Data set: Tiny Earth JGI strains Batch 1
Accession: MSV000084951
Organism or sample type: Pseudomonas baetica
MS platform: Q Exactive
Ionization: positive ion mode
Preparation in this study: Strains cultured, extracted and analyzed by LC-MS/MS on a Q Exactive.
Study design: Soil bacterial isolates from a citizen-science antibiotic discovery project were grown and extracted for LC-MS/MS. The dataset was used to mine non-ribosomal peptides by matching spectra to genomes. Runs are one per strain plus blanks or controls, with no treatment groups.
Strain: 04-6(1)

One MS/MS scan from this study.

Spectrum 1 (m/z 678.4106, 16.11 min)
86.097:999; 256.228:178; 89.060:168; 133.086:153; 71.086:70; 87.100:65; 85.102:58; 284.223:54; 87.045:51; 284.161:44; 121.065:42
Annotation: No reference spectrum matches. Formula: undetermined. Fragments with one fitting formula: 133.086 C6H13O3+, 89.060 C4H9O2+, 87.045 C4H7O2+, 86.097 C5H12N+, 85.102 C6H13+.
